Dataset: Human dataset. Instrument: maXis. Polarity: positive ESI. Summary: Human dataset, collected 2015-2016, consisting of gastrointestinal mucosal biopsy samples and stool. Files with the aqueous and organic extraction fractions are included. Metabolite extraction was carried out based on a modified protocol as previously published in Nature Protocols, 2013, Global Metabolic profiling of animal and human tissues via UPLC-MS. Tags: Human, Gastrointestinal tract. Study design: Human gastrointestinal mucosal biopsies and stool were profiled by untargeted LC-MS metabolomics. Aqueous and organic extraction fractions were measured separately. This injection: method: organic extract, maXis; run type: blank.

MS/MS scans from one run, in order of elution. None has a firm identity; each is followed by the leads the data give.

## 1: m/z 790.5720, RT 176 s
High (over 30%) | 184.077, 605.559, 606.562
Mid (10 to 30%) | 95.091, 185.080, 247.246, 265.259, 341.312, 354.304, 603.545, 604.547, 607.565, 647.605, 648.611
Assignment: No confident formula. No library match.

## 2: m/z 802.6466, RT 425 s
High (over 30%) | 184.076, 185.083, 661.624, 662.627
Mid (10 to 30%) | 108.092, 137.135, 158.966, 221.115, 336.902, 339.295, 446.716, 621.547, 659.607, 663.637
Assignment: Precursor loses C2H8NO4P to 661.624. No confident formula. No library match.

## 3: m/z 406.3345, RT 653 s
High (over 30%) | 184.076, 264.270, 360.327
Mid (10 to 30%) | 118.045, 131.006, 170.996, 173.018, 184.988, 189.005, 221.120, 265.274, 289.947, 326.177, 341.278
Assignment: Precursor loses CH2O2 to 360.327. No confident formula. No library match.

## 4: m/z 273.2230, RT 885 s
High (over 30%) | 163.112 [C11H15O+], 201.166, 258.198, 273.223 [C19H29O+ precursor]
Mid (10 to 30%) | 111.082, 128.067, 135.082, 135.116 [C10H15+], 143.084 [C11H11+], 145.101 [C11H13+], 147.081 [C10H11O+], 175.112 [C12H15O+ loss of C7H14], 176.119, 188.120
Assignment: Tentative composition C19H29O+. A better scan would help confirm this.

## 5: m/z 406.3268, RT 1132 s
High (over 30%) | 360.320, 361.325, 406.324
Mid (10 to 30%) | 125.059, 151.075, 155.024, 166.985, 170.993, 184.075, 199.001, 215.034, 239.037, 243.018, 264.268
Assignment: Tentative composition C25H44NO3+. A better scan would help confirm this.

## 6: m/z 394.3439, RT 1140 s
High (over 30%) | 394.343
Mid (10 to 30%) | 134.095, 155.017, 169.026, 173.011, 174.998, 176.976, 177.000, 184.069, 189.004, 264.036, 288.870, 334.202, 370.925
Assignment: Tentative composition C28H44N+. A better scan would help confirm this. Some main peaks are unassigned, so the spectrum may be mixed.
